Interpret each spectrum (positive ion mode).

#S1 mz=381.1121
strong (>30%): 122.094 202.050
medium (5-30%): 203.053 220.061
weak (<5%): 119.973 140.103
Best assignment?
Ion formula C12H26N2NaO6S2+; adduct and structure open. tR 0.9 min.

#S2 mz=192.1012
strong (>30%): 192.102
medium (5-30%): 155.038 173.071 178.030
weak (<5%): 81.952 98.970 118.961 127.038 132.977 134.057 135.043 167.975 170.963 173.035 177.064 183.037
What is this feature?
Ion formula C11H14NO2+; adduct and structure open. This scan alone may not settle the call. tR 2.1 min.

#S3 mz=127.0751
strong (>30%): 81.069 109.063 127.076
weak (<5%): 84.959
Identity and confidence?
Mass differences fit H2O to 109.063, CH2O2 to 81.069. tR 0.9 min.

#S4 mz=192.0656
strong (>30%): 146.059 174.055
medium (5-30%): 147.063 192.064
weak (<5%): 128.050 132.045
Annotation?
[M+H]+ of C10H9NO3, probably (2-oxo-2,3-dihydro-1H-indol-3-yl)acetic acid, O=C(O)CC1C(O)=Nc2ccccc21. tR 2.2 min.
Structure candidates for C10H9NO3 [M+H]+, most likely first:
- 78% (2-oxo-2,3-dihydro-1H-indol-3-yl)acetic acid, O=C(O)CC1C(O)=Nc2ccccc21
- 3% 4-hydroxy-1,2-dihydroquinoline-2-carboxylic acid, O=C(O)C1C=C(O)c2ccccc2N1
- 19% none of these
Peaks:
- m/z 128.050 C9H6N+ loss of CH2O2 + H2O
- m/z 132.045 C8H6NO+ (*C1C(O)=Nc2ccccc21)
- m/z 146.059 C9H8NO+ loss of CH2O2
- m/z 174.055 C10H8NO2+ loss of H2O
- m/z 192.064 precursor

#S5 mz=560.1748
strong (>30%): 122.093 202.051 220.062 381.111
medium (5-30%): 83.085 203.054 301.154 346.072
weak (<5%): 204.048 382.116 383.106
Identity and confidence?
By mass alone: 83.085 C6H11+. Tentative formulas, best first: C25H31NNaO12+, score 0.16. tR 0.9 min.

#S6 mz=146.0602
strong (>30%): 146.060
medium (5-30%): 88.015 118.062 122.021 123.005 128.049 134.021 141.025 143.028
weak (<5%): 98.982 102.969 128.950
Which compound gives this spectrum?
Ion formula C9H8NO+; adduct and structure open. May be an in-source fragment. tR 2.2 min.

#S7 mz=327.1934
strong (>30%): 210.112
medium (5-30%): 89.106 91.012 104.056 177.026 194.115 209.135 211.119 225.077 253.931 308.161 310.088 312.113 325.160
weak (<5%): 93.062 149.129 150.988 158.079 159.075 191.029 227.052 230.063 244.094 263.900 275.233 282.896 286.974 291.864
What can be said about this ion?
Best ion formula, uncertain: C16H27N2O5+. This scan alone may not settle the call. tR 2.0 min.
Peaks:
- m/z 89.106 C4H13N2+
- m/z 149.129 C6H17N2O2+
- m/z 210.112 C11H16NO3+
- m/z 225.077 C11H13O5+

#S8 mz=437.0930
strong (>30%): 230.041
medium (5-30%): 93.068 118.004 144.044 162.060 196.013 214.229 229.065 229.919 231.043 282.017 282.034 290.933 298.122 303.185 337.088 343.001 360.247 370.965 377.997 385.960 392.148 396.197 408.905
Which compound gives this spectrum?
Best ion formula, uncertain: C20H18N2NaO8+. This scan alone may not settle the call. tR 1.6 min.
Peaks:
- m/z 144.044 C9H6NO+
- m/z 229.065 C17H9O+
- m/z 230.041 C10H9NNaO4+

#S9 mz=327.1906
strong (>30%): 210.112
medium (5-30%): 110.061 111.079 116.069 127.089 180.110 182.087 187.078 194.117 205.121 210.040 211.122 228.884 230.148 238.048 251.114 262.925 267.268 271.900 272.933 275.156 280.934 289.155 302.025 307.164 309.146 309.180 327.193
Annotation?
Best ion formula, uncertain: C16H27N2O5+. This scan alone may not settle the call. tR 2.0 min.
Peaks:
- m/z 110.061 C6H8NO+
- m/z 194.117 C11H16NO2+
- m/z 210.112 C11H16NO3+
- m/z 211.122 C14H15N2+
- m/z 309.180 C16H25N2O4+ loss of H2O
- m/z 327.193 precursor

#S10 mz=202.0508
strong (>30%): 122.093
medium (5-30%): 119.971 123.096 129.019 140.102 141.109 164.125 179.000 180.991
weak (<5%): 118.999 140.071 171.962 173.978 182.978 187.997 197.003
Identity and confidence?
[M+Na]+ of C6H13NO3S, probably Cyclamate, O=S(=O)(O)NC1CCCCC1. This scan alone may not settle the call. tR 0.9 min.
Structure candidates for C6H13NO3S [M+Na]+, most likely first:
- 73% Cyclamate, O=S(=O)(O)NC1CCCCC1
- 27% none of these
Peaks:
- m/z 122.093 C6H13NNa+ loss of SO3

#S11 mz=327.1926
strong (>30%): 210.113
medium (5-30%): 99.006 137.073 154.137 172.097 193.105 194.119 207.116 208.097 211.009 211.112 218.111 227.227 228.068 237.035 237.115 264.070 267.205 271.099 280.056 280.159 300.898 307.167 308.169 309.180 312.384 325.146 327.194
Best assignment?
Best ion formula, uncertain: C16H27N2O5+. This scan alone may not settle the call. tR 2.1 min.
Peaks:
- m/z 172.097 C8H14NO3+
- m/z 194.119 C11H16NO2+
- m/z 208.097 C11H14NO3+
- m/z 210.113 C11H16NO3+
- m/z 211.112 C15H15O+
- m/z 309.180 C16H25N2O4+ loss of H2O
- m/z 327.194 precursor

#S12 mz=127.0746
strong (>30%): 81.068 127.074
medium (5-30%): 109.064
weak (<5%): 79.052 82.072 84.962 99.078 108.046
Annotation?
Best ion formula, uncertain: C7H11O2+. This scan alone may not settle the call. tR 0.9 min.

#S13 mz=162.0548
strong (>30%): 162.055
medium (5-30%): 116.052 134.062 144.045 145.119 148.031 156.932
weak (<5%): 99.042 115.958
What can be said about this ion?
Best ion formula, uncertain: C9H8NO2+. This scan alone may not settle the call. tR 1.5 min.

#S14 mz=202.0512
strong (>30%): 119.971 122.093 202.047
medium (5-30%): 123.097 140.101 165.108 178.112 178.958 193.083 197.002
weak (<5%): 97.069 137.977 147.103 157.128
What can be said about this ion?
[M+Na]+ of C6H13NO3S, probably Cyclamate, O=S(=O)(O)NC1CCCCC1. This scan alone may not settle the call. tR 0.8 min.
Structure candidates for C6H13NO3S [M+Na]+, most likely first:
- 73% Cyclamate, O=S(=O)(O)NC1CCCCC1
- 27% none of these
Peaks:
- m/z 122.093 C6H13NNa+ loss of SO3

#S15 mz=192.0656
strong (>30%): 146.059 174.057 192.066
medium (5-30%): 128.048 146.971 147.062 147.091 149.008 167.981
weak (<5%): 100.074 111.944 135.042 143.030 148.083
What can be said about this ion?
Tentatively (2-oxo-2,3-dihydro-1H-indol-3-yl)acetic acid, O=C(O)CC1C(O)=Nc2ccccc21 (C10H9NO3, [M+H]+). This scan alone may not settle the call. tR 2.1 min.
Structure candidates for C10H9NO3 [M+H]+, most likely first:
- 57% (2-oxo-2,3-dihydro-1H-indol-3-yl)acetic acid, O=C(O)CC1C(O)=Nc2ccccc21
- 4% 5-hydroxyindole-3-acetic acid, O=C(O)Cc1c[nH]c2ccc(O)cc12
- 39% none of these
Peaks:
- m/z 146.059 C9H8NO+ loss of CH2O2
- m/z 192.066 precursor

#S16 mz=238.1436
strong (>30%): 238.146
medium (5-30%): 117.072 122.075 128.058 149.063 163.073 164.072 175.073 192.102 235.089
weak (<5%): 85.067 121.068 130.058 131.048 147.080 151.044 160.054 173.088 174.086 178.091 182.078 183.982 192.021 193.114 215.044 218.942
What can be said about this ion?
Mass differences fit C2H6O to 192.102, C3H9NO2 to 147.080. tR 1.2 min.

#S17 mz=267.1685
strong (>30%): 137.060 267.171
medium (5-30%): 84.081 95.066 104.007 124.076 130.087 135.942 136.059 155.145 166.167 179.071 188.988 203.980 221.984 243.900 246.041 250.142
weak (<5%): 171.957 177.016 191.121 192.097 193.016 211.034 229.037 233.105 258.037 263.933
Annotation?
Ion formula C14H23N2O3+; adduct and structure open. This scan alone may not settle the call. tR 0.9 min.

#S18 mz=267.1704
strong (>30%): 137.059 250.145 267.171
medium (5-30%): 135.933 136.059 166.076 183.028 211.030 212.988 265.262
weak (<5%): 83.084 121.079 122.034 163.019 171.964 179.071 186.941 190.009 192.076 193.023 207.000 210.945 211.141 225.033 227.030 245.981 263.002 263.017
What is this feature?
Likely formula C14H22N2O3 ([M+H]+, ion C14H23N2O3+). tR 1.0 min.
Structure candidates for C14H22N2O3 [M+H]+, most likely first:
- 18% COc1cc(CCC(=O)NCCCCN)ccc1O
- 82% none of these
Peaks:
- m/z 83.084 C6H11+
- m/z 137.059 C8H9O2+
- m/z 179.071 C10H11O3+ loss of C4H12N2
- m/z 250.145 C14H20NO3+ loss of NH3
- m/z 267.171 precursor

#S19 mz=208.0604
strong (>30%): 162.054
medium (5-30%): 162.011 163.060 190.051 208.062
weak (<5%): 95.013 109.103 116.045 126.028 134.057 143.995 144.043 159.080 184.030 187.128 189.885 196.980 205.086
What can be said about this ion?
Likely formula C10H9NO4 ([M+H]+, ion C10H10NO4+). This scan alone may not settle the call. tR 1.5 min.
Peaks:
- m/z 144.043 C9H6NO+ loss of CH2O2 + H2O
- m/z 162.054 C9H8NO2+ loss of CH2O2
- m/z 190.051 C10H8NO3+ loss of H2O
- m/z 208.062 precursor

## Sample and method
Organism or sample type: Homo sapiens
Acquired on: impact
Material: feces
Method: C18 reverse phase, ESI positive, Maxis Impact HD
Clinical group: healthy
Time: day 24
Extract: ethanol-water (9:1)
Title: Malawi Legume Study
